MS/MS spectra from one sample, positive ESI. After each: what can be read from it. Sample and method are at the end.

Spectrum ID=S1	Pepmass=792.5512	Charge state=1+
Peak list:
184.073, 1000 C5H15NO4P+
185.077, 353
95.085, 327 C7H11+
81.070, 305 C6H9+
93.070, 277 C7H9+
186.078, 227
67.054, 213 C5H7+
91.054, 126 C7H7+
109.101, 106 C8H13+
107.085, 106 C8H11+
55.055, 98 C4H7+
86.096, 98 C5H12N+
651.530, 92
105.070, 92 C8H9+
124.937, 90
83.085, 89 C6H11+
69.070, 88 C5H9+
121.101, 85 C9H13+
167.980, 68
79.054, 66 C6H7+
339.286, 64
117.069, 61 C9H9+
135.117, 57 C10H15+
714.512, 57
535.892, 53
159.860, 47
164.009, 46
END
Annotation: Ion formula probably C45H79NO8P+. Likely class: Glycerophospholipids. Confidence 0.85. RT = 10.7 min

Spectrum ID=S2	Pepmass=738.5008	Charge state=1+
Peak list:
164.008, 1000 C2H8NNaO4P+
120.966, 691
184.072, 421
185.076, 203
95.085, 107 C7H11+
597.482, 88 C37H66NaO4+
186.077, 86
67.054, 66 C5H7+
83.086, 60 C6H11+
109.101, 59 C8H13+
149.131, 56
86.096, 54 C5H12N+
447.766, 54
81.070, 50 C6H9+
57.070, 44 C4H9+
END
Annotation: Ion formula probably C39H74NNaO8P+. Confidence 0.80. RT = 10.7 min

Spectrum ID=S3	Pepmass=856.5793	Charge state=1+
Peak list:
305.980, 1000
86.096, 470 C5H12N+
146.981, 470 C2H5NaO4P+
104.106, 434 C5H14NO+
184.073, 90
306.981, 83
591.416, 71
476.779, 67
662.367, 65
316.020, 64
362.820, 64
56.939, 59
63.076, 55
95.086, 54 C7H11+
59.023, 47
END
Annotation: Ion formula probably C48H84NNaO8P+. Another ion of the same compound would help confirm this. Confidence 0.76. RT = 10.8 min

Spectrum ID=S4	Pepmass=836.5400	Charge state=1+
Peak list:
184.073, 1000 C5H15NO4P+
86.096, 132 C5H12N+
185.077, 125
125.000, 57 C2H6O4P+
60.081, 31
END
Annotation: Ion formula probably C46H79NO10P+. A better scan would help confirm this. Confidence 0.73. RT = 10.8 min

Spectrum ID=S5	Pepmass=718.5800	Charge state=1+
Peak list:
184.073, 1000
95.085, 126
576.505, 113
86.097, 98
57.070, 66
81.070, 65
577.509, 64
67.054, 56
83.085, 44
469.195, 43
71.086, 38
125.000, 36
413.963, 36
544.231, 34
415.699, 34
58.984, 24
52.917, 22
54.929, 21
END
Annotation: By mass alone: 95.085 C7H11+, 86.097 C5H12N+, 81.070 C6H9+, 67.054 C5H7+, 57.070 C4H9+. RT = 10.8 min

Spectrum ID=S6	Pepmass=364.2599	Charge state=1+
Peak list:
266.284, 1000 C18H36N+ loss of H3PO4
364.260, 500 precursor
84.081, 114 C5H10N+
267.287, 72
246.762, 46
66.918, 38
END
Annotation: Probably SPBP 18:0;O2, C18H40NO5P, as [M+H-H2O]+. Confidence 0.74. RT = 11.0 min

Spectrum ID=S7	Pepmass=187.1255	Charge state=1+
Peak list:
88.021, 1000 C3H6NS+ loss of C6H13N
187.125, 328 precursor
83.085, 214 C6H11+
122.964, 66
END
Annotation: C9H19N2S+; most likely C9H18N2S as [M+H]+. No structure assigned. Confidence 0.84. RT = 11.0 min.
Chance of each structure for C9H18N2S [M+H]+: 55% 3-cyclohexyl-1,1-dimethylthiourea, CN(C)C(=S)NC1CCCCC1 | 45% none of these

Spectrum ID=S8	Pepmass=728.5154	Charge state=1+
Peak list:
339.289, 1000 C21H39O3+
146.981, 844 C2H5NaO4P+
86.096, 354 C5H12N+
95.085, 296 C7H11+
390.275, 206
81.070, 191 C6H9+
83.085, 179 C6H11+
69.070, 168 C5H9+
71.086, 144 C5H11+
67.054, 134 C5H7+
93.070, 112 C7H9+
109.101, 108 C8H13+
85.101, 66 C6H13+
97.101, 64 C7H13+
365.305, 64 C23H41O3+
545.451, 64 C33H62NaO4+
57.070, 60 C4H9+
340.292, 56
339.252, 52 C20H35O4+
292.297, 48 C18H39NNa+
523.475, 43
107.086, 43 C8H11+
123.116, 43 C9H15+
121.101, 40 C9H13+
337.273, 38
55.054, 37
256.127, 36
379.196, 31
END
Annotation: C38H76NNaO8P+; most likely C38H76NO8P as [M+Na]+. No structure assigned. Confidence 0.75. RT = 11.2 min

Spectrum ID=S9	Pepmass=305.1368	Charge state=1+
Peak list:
193.013, 1000 C9H5O5+
90.976, 222
165.017, 81 C8H5O4+
215.033, 63
64.909, 52
125.009, 51
70.961, 48
86.054, 45
END
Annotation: Ion formula probably C17H21O5+. Confidence 0.70. RT = 12.3 min.
Chance of each structure for C17H20O5 [M+H]+: 14% octyl 1,3-dioxo-2-benzofuran-5-carboxylate, CCCCCCCCOC(=O)c1ccc2c(c1)C(=O)OC2=O | 86% none of these

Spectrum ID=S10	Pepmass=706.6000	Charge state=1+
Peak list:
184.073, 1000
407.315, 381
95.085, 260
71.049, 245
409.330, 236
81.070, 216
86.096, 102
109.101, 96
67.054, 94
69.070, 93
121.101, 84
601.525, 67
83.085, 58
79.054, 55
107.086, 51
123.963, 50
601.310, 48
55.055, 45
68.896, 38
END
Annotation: By mass alone: 121.101 C9H13+, 109.101 C8H13+, 107.086 C8H11+, 95.085 C7H11+, 86.096 C5H12N+, 83.085 C6H11+, 81.070 C6H9+, 79.054 C6H7+, 71.049 C4H7O+, 69.070 C5H9+, 67.054 C5H7+. RT = 12.4 min

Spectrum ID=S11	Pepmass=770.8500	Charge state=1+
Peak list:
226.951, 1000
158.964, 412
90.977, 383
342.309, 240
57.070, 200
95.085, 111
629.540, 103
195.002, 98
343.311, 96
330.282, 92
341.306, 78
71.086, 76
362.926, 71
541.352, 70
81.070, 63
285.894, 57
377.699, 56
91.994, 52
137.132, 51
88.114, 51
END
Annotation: By mass alone: 137.132 C10H17+, 95.085 C7H11+, 81.070 C6H9+, 71.086 C5H11+, 57.070 C4H9+. RT = 14.0 min

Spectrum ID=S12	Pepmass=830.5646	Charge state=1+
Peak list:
146.981, 1000 C2H5NaO4P+
86.096, 586 C5H12N+
184.073, 103
95.085, 72 C7H11+
487.559, 61
490.548, 54
END
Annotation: C46H82NNaO8P+; most likely C46H82NO8P as [M+Na]+. No structure assigned. Confidence 0.85. RT = 14.3 min

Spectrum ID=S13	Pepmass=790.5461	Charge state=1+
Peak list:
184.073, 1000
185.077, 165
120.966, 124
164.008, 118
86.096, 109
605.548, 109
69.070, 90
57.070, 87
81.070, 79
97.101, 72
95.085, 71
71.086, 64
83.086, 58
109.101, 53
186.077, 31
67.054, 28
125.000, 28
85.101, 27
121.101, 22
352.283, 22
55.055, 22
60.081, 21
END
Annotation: By mass alone: 109.101 C8H13+, 97.101 C7H13+, 95.085 C7H11+, 86.096 C5H12N+, 83.086 C6H11+, 81.070 C6H9+, 71.086 C5H11+, 69.070 C5H9+, 57.070 C4H9+. RT = 14.4 min

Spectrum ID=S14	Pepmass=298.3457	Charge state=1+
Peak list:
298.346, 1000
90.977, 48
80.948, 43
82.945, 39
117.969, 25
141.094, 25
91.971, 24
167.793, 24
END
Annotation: Ion formula probably C20H44N+. RT = 14.4 min

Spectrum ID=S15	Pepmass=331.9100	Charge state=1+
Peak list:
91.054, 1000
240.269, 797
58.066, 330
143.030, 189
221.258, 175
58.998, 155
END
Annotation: By mass alone: 91.054 C7H7+, 58.066 C3H8N+. RT = 14.5 min

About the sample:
Acquired on: Q Exactive
Sample metadata: run type: blank
Dataset: ABX 3D Mouse Plates 22-28
Repository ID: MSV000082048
